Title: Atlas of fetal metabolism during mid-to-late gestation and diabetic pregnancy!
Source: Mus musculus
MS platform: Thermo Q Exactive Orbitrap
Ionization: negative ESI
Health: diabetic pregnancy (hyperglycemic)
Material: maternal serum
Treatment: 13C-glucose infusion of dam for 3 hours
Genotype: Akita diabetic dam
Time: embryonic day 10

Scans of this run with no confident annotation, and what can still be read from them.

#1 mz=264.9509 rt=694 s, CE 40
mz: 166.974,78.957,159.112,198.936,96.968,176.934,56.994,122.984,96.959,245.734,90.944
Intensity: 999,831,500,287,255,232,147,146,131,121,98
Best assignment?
The ion is C3H7O10P2-. Much of the strong signal is not assigned to this ion. The spectrum may be mixed.

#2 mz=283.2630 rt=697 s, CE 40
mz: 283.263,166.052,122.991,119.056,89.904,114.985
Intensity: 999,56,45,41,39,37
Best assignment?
The ion is C18H35O2-.

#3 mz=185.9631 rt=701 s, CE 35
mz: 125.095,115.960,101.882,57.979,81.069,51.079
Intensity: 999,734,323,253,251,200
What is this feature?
Reads as inorganic or metal-containing ion. A better scan would help confirm this. Confidence 0.78.

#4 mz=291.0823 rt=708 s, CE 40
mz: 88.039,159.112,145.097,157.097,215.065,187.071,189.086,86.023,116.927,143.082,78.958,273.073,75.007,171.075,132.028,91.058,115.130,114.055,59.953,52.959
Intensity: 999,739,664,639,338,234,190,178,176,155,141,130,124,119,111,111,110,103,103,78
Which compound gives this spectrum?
The ion is C10H15N2O8-.

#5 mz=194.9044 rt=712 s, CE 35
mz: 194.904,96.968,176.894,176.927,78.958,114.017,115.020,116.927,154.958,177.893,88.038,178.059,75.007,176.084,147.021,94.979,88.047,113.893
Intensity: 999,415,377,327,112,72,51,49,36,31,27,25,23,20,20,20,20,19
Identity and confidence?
Reads as inorganic or metal-containing ion. Confidence 0.80.

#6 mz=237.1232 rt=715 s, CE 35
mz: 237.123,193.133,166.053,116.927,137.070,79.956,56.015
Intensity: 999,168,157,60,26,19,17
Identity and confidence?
Ion formula probably C12H17N2O3-. A better scan would help confirm this.

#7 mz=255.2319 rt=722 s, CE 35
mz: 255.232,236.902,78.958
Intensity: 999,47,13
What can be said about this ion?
The ion is C16H31O2-. A better scan would help confirm this.

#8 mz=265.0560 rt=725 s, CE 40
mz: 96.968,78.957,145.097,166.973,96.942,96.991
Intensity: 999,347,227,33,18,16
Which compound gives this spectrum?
Reads as inorganic or metal-containing ion. Confidence 0.80.

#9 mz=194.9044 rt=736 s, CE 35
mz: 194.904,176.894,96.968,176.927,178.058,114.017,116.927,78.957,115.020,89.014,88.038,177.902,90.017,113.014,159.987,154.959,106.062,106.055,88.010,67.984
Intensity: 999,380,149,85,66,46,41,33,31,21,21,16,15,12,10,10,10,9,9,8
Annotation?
Reads as inorganic or metal-containing ion. Confidence 0.80.

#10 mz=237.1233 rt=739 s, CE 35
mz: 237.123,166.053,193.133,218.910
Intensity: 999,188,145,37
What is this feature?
Ion formula probably C12H17N2O3-. A better scan would help confirm this.

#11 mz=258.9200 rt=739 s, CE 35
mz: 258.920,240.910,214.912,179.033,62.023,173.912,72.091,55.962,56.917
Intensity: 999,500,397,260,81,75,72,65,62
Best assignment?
Reads as inorganic or metal-containing ion. A better scan would help confirm this. Confidence 0.78.

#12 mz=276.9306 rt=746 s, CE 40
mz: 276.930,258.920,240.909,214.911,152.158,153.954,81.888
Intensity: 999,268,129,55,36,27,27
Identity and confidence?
Reads as inorganic or metal-containing ion. A better scan would help confirm this. Confidence 0.78.

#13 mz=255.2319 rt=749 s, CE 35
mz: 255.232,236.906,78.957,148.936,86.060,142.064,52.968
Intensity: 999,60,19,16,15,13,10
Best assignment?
Ion formula probably C16H31O2-.

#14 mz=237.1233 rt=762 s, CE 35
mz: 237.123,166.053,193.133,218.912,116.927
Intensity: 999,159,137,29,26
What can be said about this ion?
Ion formula probably C12H17N2O3-. A better scan would help confirm this.

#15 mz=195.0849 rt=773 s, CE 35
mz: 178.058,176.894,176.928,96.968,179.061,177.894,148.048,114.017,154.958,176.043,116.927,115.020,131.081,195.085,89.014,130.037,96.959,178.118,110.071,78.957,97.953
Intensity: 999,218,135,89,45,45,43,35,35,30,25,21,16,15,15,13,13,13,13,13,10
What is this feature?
Ion formula probably C6H12N4NaO2-. This ion alone may not settle the call.

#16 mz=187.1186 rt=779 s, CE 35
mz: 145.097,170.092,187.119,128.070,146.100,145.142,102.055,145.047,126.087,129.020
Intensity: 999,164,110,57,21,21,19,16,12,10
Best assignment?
Tentatively Homoarginine, N=C(N)NCCCCC(N)C(=O)O (C7H16N4O2, [M-H]-). Much of the strong signal is not assigned to this ion.

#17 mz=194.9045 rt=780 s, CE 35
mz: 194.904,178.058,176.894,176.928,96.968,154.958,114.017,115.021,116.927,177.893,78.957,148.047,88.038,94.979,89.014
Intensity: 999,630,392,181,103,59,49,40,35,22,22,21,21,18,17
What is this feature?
Reads as inorganic or metal-containing ion. Confidence 0.80. The spectrum may be mixed.

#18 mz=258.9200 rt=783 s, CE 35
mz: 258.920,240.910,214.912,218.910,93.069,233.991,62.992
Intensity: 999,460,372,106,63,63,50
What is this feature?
Reads as inorganic or metal-containing ion. Confidence 0.80.

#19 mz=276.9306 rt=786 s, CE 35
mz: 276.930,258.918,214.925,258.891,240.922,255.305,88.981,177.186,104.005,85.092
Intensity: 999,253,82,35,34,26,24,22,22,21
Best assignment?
Reads as inorganic or metal-containing ion. Confidence 0.80.

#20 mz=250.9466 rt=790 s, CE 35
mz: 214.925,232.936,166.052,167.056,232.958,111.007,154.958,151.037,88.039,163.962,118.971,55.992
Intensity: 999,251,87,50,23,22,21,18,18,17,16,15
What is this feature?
Reads as inorganic or metal-containing ion. Confidence 0.80.

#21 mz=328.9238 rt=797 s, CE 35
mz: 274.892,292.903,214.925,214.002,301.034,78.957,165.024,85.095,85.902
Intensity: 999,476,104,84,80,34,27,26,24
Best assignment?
Reads as inorganic or metal-containing ion. Confidence 0.80.

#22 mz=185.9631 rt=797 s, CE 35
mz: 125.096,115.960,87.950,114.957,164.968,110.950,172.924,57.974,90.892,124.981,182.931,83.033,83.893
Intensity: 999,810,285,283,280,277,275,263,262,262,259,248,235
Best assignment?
Reads as inorganic or metal-containing ion. Confidence 0.65.
